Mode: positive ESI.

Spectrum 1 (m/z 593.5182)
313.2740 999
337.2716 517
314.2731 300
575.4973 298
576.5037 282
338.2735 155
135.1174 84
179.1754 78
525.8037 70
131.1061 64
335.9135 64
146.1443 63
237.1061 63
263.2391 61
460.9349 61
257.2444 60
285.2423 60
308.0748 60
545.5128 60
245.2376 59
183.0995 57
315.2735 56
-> Tentative composition C37H69O5+. Retention time: 371 s.
Peak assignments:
- 131.1061 C7H15O2+
- 135.1174 C10H15+
- 183.0995 C10H15O3+
- 257.2444 C16H33O2+
- 263.2391 C18H31O+
- 285.2423 C17H33O3+
- 313.2740 C19H37O3+
- 337.2716 C21H37O3+
- 575.4973 C37H67O4+

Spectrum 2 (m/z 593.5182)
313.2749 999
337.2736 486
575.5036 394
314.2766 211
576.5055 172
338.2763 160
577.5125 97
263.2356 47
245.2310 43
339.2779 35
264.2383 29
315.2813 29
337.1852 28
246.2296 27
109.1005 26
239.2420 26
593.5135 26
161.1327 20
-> C37H69O5+; most likely C37H68O5 as [M+H]+. No structure assigned. Likely class: Glycerolipids. A better scan would help confirm this. Retention time: 465 s.
Peak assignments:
- 263.2356 C18H31O+
- 313.2749 C19H37O3+
- 337.2736 C21H37O3+
- 575.5036 C37H67O4+
- 593.5135 C37H69O5+ (precursor)

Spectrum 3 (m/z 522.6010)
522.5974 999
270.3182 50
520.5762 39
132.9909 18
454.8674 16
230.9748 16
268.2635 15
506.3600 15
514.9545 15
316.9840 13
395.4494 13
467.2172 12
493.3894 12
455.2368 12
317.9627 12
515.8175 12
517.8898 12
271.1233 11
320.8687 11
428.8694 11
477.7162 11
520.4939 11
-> Tentative composition C36H76N+. A better scan would help confirm this. Retention time: 574 s.

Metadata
Species: Cyanobacteria
MS platform: maXis
Preparation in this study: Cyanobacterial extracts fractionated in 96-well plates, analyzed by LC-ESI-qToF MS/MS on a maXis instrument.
Sample metadata: method: LC-ESI-qToF MS/MS, maXis
Data set: Cyanobacteria
Accession: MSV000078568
